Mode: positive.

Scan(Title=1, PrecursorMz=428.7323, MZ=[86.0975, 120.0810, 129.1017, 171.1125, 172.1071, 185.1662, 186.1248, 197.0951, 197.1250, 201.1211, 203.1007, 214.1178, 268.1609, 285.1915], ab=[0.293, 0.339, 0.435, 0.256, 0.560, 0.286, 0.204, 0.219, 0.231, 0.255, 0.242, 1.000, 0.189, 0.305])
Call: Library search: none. Formula: undetermined. Low-mass fragments fit 120.0810 C8H10N+. Commonly read as 120.0810 (phenylalanine immonium), though other structures fit. Observed at 3.0 min.

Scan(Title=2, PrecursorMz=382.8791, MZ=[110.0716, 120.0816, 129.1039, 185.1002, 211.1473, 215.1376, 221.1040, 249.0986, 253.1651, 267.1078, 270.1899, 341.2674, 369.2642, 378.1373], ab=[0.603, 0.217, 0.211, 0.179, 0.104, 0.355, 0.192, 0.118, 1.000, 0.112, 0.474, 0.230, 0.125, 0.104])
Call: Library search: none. Formula: undetermined. Low-mass fragments fit 120.0816 C8H10N+, 110.0716 C5H8N3+. Commonly read as 120.0816 (phenylalanine immonium), 110.0716 (histidine immonium), though other structures fit. Observed at 3.0 min.

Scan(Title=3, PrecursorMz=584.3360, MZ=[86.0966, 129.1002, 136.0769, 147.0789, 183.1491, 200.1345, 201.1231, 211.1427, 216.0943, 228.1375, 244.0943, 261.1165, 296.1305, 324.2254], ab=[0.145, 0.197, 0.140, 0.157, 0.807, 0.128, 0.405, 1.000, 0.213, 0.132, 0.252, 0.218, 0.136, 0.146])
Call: C26H46N7O8+; most likely C26H45N7O8 as [M+H]+. No structure assigned. A better scan would help confirm this. Observed at 3.0 min.
Peak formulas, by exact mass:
- 86.0966 C5H12N+
- 136.0769 C8H10NO+
- 147.0789 C8H9N3+•
- 183.1491 C10H19N2O+
- 201.1231 C9H17N2O3+
- 211.1427 C9H17N5O+•
- 228.1375 C13H16N4+•
- 296.1305 C7H18N7O6+
- 324.2254 C12H30N5O5+

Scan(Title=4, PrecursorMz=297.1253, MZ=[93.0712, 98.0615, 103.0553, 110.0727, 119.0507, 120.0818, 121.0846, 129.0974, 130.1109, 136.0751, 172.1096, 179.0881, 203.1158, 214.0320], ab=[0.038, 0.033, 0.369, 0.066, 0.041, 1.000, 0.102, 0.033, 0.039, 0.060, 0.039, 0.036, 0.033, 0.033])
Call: C14H21N2O3S+; most likely C14H20N2O3S as [M+H]+. No structure assigned. A better scan would help confirm this. Observed at 3.0 min.
Peak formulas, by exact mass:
- 103.0553 C8H7+
- 120.0818 C8H10N+
- 136.0751 C8H10NO+

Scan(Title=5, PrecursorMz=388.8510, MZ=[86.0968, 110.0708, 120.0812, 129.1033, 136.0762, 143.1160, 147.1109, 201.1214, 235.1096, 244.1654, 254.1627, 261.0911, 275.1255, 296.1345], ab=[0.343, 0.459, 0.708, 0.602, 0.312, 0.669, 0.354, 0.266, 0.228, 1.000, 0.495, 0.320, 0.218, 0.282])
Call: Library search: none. Formula: undetermined. Low-mass fragments fit 136.0762 C8H10NO+, 120.0812 C8H10N+, 110.0708 C5H8N3+, 86.0968 C5H12N+. Commonly read as 136.0762 (tyrosine immonium), 120.0812 (phenylalanine immonium), 110.0708 (histidine immonium), though other structures fit. Observed at 3.0 min.

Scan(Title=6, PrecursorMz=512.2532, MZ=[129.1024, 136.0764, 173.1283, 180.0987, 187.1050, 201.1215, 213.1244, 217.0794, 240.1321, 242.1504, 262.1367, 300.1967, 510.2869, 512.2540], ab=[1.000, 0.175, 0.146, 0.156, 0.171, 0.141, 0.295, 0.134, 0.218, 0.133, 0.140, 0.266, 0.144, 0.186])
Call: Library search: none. Formula: undetermined. Low-mass fragments fit 136.0764 C8H10NO+, 129.1024 C6H13N2O+. Commonly read as 136.0764 (tyrosine immonium), though other structures fit. Observed at 3.1 min.

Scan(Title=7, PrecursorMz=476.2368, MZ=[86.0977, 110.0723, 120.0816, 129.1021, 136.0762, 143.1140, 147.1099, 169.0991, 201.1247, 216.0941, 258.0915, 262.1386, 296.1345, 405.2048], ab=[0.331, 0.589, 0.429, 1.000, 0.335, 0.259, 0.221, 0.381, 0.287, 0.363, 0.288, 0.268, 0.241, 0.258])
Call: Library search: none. Formula: undetermined. Low-mass fragments fit 136.0762 C8H10NO+, 120.0816 C8H10N+. Commonly read as 136.0762 (tyrosine immonium), 120.0816 (phenylalanine immonium), though other structures fit. Observed at 3.1 min.

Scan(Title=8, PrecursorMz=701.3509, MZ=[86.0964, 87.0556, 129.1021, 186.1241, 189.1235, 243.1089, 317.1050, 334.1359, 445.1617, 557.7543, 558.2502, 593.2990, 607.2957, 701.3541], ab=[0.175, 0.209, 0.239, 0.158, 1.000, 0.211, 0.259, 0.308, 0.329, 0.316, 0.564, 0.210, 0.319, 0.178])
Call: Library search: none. Ranked ion formulas (unconfirmed): C37H51F2N4O5S+ (83% of fragment height). Low-mass fragments fit 87.0556 C3H7N2O+, 86.0964 C5H12N+. Commonly read as 86.0964 (leucine or isoleucine immonium), though other structures fit. Observed at 3.1 min.

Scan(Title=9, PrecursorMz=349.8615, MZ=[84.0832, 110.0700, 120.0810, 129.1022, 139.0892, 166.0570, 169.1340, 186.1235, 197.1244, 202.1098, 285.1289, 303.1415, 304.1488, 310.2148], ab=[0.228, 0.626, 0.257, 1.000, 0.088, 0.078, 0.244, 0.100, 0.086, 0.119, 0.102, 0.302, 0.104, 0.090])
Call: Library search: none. Formula: undetermined. Low-mass fragments fit 120.0810 C8H10N+. Commonly read as 120.0810 (phenylalanine immonium), though other structures fit. Observed at 3.1 min.

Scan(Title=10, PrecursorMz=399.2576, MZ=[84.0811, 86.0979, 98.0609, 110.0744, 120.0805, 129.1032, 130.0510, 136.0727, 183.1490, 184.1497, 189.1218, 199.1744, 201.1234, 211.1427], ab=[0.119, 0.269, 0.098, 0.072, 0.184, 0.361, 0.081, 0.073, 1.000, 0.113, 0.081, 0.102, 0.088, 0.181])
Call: Tentative composition C19H35N4O5+. Observed at 3.1 min.
Peak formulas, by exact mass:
- 84.0811 C5H10N+
- 98.0609 C5H8NO+
- 120.0805 C8H10N+
- 129.1032 C6H13N2O+
- 130.0510 C5H8NO3+
- 136.0727 C3H10N3O3+
- 183.1490 C10H19N2O+
- 201.1234 C9H17N2O3+

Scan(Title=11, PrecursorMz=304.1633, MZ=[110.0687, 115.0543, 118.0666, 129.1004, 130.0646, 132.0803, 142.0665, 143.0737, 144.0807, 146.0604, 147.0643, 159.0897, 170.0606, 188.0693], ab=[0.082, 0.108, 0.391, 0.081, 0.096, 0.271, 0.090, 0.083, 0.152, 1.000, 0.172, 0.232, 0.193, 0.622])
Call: Tentatively Val-trp, CC(C)C(N)C(=O)NC(Cc1c[nH]c2ccccc12)C(=O)O or a related isomer (C16H21N3O3, [M+H]+). Likely class: Carboxylic acids and derivatives. Observed at 3.2 min.
Candidates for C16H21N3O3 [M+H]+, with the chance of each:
- Val-trp, CC(C)C(N)C(=O)NC(Cc1c[nH]c2ccccc12)C(=O)O, p=0.60
- 2-(2-aminopentanoylamino)-3-(1H-indol-3-yl)propanoic acid, CCCC(N)C(=O)NC(Cc1c[nH]c2ccccc12)C(=O)O, p=0.07
- tryptophylvaline, CC(C)C(NC(=O)C(N)Cc1c[nH]c2ccccc12)C(=O)O, p=0.04
- none of these, p=0.29
Peak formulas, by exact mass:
- 115.0543 C9H7+
- 130.0646 C9H8N+
- 132.0803 C9H10N+
- 144.0807 C10H10N+
- 146.0604 C9H8NO+
- 170.0606 C11H8NO+

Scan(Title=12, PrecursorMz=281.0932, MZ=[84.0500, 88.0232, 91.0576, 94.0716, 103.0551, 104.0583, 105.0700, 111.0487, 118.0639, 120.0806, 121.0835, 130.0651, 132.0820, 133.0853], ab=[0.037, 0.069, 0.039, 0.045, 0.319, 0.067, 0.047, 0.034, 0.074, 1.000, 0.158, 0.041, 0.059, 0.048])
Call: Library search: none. Ranked ion formulas (unconfirmed): C13H17N2O3S+ (45% of fragment height). Low-mass fragments fit 103.0551 C8H7+. Observed at 3.2 min.

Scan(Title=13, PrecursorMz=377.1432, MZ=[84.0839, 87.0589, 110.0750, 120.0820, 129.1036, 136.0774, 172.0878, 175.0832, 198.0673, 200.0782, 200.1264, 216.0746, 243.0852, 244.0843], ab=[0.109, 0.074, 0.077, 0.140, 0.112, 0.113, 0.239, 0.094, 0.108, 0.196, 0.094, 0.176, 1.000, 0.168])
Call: Tentatively Riboflavin, Cc1cc2nc3c(=O)[nH]c(=O)nc-3n(CC(O)C(O)C(O)CO)c2cc1C (C17H20N4O6, [M+H]+). Likely class: Pteridines and derivatives. Observed at 3.2 min.
Candidates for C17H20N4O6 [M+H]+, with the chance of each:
- Riboflavin, Cc1cc2nc3c(=O)[nH]c(=O)nc-3n(CC(O)C(O)C(O)CO)c2cc1C, p=0.58
- Cc1ccc2c(nc3c(=O)[nH]c(=O)nc-3n2CC(O)C(O)C(O)CO)c1C, p=0.08
- none of these, p=0.34
Peak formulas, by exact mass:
- 120.0820 C8H10N+
- 172.0878 C10H10N3+
- 175.0832 C5H11N4O3+
- 198.0673 C11H8N3O+
- 216.0746 C8H12N2O5+•
- 243.0852 C9H13N3O5+•
- 244.0843 C13H12N2O3+•

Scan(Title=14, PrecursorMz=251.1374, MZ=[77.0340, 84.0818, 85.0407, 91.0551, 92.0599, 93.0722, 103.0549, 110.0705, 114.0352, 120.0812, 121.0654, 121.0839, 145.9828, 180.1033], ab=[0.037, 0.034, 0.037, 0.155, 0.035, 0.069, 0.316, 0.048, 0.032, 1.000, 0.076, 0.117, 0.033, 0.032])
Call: Tentatively 2-[[(2S)-2-aminobutanoyl]amino]-3-phenylpropanoic acid, CCC(N)C(=O)NC(Cc1ccccc1)C(=O)O or a related isomer (C13H18N2O3, [M+H]+). Likely class: Carboxylic acids and derivatives. Observed at 3.2 min.
Peak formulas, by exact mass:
- 91.0551 C7H7+
- 103.0549 C8H7+
- 120.0812 C8H10N+
- 121.0654 C8H9O+

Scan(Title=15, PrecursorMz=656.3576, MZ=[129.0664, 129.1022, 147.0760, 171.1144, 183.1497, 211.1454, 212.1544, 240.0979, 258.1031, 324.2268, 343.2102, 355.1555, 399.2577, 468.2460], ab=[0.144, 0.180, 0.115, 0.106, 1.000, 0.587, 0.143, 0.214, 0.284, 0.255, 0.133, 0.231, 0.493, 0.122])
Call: Tentative composition C29H50N7O10+. Observed at 3.2 min.
Peak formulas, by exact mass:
- 129.0664 C5H9N2O2+
- 129.1022 C6H13N2O+
- 147.0760 C5H11N2O3+
- 183.1497 C10H19N2O+
- 211.1454 C11H19N2O2+
- 240.0979 C10H14N3O4+
- 258.1031 C17H12N3+
- 343.2102 C14H27N6O4+
- 399.2577 C14H35N6O7+
- 468.2460 C21H34N5O7+

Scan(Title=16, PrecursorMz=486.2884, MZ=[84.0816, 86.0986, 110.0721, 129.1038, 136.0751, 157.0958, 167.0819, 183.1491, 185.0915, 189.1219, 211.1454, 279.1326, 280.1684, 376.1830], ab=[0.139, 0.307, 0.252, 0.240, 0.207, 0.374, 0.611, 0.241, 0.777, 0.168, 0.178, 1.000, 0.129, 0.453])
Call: C22H40N5O7+; most likely C22H39N5O7 as [M+H]+. No structure assigned. A better scan would help confirm this. Observed at 3.2 min.
Peak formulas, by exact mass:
- 84.0816 C5H10N+
- 110.0721 C5H8N3+
- 136.0751 C8H10NO+
- 167.0819 C8H11N2O2+
- 183.1491 C10H19N2O+
- 185.0915 C8H13N2O3+
- 211.1454 C11H19N2O2+
- 280.1684 C16H24O4+•
- 376.1830 C14H26N5O7+

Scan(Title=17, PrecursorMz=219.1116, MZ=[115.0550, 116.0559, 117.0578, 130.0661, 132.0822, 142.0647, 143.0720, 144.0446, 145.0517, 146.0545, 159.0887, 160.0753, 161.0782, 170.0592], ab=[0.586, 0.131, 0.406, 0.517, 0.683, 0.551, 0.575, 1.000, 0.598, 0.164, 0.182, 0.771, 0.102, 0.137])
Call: C12H15N2O2+; most likely C12H14N2O2 as [M+H]+. No structure assigned. Observed at 3.2 min.
Peak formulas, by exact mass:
- 115.0550 C9H7+
- 117.0578 C8H7N+•
- 130.0661 C9H8N+
- 142.0647 C10H8N+
- 144.0446 C9H6NO+
- 145.0517 C9H7NO+•
- 160.0753 C10H10NO+

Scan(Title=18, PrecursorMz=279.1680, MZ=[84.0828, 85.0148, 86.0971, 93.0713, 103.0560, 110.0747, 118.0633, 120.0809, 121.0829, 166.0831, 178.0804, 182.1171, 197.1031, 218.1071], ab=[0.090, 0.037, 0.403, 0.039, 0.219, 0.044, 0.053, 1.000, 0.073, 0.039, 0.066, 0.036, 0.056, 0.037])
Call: [M+H]+ of C15H22N2O3; probably H-Leu-Phe-OH, CC(C)CC(N)C(=O)NC(Cc1ccccc1)C(=O)O or a near isomer. Observed at 3.3 min.
Candidates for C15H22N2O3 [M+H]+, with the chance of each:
- H-Leu-Phe-OH, CC(C)CC(N)C(=O)NC(Cc1ccccc1)C(=O)O, p=0.17
- H-Ile-Phe, CCC(C)C(N)C(=O)NC(Cc1ccccc1)C(=O)O, p=0.10
- none of these, p=0.73
Peak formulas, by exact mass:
- 86.0971 C5H12N+
- 120.0809 C8H10N+

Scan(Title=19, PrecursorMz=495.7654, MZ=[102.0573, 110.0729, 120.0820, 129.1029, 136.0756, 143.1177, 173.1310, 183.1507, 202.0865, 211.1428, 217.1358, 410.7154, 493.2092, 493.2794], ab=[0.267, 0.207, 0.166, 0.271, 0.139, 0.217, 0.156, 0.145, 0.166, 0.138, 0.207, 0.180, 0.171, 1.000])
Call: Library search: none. Formula: undetermined. Low-mass fragments fit 129.1029 C6H13N2O+. Observed at 3.3 min.

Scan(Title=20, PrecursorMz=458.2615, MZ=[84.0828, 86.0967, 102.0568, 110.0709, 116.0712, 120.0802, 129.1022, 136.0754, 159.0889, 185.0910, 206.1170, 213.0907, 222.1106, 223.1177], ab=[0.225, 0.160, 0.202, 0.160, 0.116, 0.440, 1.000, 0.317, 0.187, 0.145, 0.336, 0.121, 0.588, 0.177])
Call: C25H36N3O5+; most likely C25H35N3O5 as [M+H]+. No structure assigned. Likely class: Phenols. A better scan would help confirm this. Observed at 3.3 min.
Candidates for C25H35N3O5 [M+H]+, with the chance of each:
- O=C(CCc1ccc(O)c(O)c1)NCCCCNCCCNC(=O)CCc1cccc(O)c1 (in silico), p=0.13
- O=C(CCc1ccc(O)c(O)c1)NCCCCNCCCNC(=O)CCc1ccc(O)cc1 (in silico), p=0.03
- none of these, p=0.84
Peak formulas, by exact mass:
- 86.0967 C5H12N+
- 110.0709 C5H8N3+
- 116.0712 C5H10NO2+
- 120.0802 C8H10N+
- 129.1022 C6H13N2O+
- 136.0754 C8H10NO+
- 206.1170 C12H16NO2+
- 213.0907 C14H13O2+

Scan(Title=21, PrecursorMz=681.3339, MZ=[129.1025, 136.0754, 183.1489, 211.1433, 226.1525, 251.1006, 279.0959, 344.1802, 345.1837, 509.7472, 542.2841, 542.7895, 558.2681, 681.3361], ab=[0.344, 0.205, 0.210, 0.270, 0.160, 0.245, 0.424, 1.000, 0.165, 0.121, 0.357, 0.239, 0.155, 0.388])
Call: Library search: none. Formula: undetermined. Low-mass fragments fit 129.1025 C6H13N2O+. Observed at 3.3 min.

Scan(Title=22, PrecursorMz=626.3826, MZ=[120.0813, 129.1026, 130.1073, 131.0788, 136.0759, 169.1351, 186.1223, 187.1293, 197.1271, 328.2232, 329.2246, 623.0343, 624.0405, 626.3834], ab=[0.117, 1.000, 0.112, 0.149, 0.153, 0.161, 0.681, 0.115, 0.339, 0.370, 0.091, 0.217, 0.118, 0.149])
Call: C29H52N7O8+; most likely C29H51N7O8 as [M+H]+. No structure assigned. Observed at 3.3 min.
Peak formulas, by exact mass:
- 120.0813 C8H10N+
- 129.1026 C6H13N2O+
- 136.0759 C8H10NO+
- 197.1271 C8H15N5O+•
- 328.2232 C16H30N3O4+
- 626.3834 C29H52N7O8+ (precursor)

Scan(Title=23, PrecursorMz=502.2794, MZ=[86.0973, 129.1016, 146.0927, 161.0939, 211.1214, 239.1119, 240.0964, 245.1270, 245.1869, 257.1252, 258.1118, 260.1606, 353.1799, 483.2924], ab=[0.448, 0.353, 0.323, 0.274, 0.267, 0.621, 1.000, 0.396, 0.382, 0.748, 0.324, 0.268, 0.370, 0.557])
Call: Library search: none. Formula: undetermined. Low-mass fragments fit 146.0927 C5H12N3O2+, 86.0973 C5H12N+. Commonly read as 86.0973 (leucine or isoleucine immonium), though other structures fit. Observed at 3.3 min.

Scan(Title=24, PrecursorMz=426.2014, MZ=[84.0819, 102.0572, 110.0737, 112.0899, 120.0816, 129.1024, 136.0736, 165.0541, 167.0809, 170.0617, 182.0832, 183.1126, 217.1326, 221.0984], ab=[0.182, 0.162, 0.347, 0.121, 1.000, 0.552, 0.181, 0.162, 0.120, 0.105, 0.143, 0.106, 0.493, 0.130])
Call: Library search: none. Formula: undetermined. Low-mass fragments fit 129.1024 C6H13N2O+, 120.0816 C8H10N+. Commonly read as 120.0816 (phenylalanine immonium), though other structures fit. Observed at 3.4 min.

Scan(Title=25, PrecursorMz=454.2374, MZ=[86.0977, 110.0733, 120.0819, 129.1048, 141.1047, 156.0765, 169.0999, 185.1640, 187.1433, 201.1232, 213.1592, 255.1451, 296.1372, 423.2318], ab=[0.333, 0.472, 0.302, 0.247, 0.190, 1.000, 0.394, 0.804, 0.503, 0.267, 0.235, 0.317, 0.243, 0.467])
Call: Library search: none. Formula: undetermined. Low-mass fragments fit 156.0765 C6H10N3O2+. Observed at 3.4 min.

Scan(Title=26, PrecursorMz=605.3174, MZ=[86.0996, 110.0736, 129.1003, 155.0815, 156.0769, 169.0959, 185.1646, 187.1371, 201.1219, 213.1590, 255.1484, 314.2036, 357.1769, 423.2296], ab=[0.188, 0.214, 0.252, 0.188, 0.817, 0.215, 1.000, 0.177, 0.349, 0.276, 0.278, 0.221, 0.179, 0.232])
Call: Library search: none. Formula: undetermined. Low-mass fragments fit 156.0769 C6H10N3O2+. Observed at 3.4 min.

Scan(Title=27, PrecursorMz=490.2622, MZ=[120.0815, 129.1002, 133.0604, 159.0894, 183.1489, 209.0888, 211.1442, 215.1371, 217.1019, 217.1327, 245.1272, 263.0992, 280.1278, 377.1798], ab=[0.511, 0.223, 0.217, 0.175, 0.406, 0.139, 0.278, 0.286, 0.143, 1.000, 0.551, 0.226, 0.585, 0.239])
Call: C24H36N5O6+; most likely C24H35N5O6 as [M+H]+. No structure assigned. A better scan would help confirm this. Observed at 3.4 min.
Candidates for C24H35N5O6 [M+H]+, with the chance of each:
- CC(C)CC(N)C(=O)N1CCCC1C(=O)NC(Cc1ccccc1)C(=O)NC(CC(N)=O)C(=O)O (in silico), p=0.11
- CCC(C)C(N)C(=O)N1CCCC1C(=O)NC(Cc1ccccc1)C(=O)NC(CC(N)=O)C(=O)O (in silico), p=0.04
- none of these, p=0.85
Peak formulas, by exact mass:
- 120.0815 C8H10N+
- 133.0604 C4H9N2O3+
- 183.1489 C10H19N2O+
- 209.0888 C5H13N4O5+
- 211.1442 C11H19N2O2+
- 217.1019 C17H13+
- 217.1327 C11H15N5+•
- 263.0992 C8H15N4O6+

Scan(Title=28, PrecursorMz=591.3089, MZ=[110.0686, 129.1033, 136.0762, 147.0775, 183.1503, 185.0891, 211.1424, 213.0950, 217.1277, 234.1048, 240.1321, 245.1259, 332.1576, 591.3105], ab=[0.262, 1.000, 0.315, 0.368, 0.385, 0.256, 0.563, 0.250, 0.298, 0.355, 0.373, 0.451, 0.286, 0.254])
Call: C28H43N6O8+; most likely C28H42N6O8 as [M+H]+. No structure assigned. A better scan would help confirm this. Observed at 3.4 min.
Peak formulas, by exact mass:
- 129.1033 C6H13N2O+
- 136.0762 C8H10NO+
- 147.0775 C5H11N2O3+
- 183.1503 C10H19N2O+
- 211.1424 C9H17N5O+•
- 234.1048 C17H14O+•
- 332.1576 C12H22N5O6+
- 591.3105 C28H43N6O8+ (precursor)

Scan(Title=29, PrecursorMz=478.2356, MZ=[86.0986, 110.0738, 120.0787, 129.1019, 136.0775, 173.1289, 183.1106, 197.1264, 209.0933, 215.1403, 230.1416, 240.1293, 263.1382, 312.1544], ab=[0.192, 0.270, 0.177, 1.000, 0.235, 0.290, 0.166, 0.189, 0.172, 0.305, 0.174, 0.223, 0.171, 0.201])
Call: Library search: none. Formula: undetermined. Low-mass fragments fit 173.1289 C8H17N2O2+. Observed at 3.4 min.

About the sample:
Species: Mus musculus
MS platform: maXis 4G
Study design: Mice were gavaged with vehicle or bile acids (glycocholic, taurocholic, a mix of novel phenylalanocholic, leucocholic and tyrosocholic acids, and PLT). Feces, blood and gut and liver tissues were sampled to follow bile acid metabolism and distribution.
Run details: material: stomach; extract: methanol-water (7:3); treatment: vehicle
Study: Bile acids gavage experiment
Keywords: bile acids, mice
MassIVE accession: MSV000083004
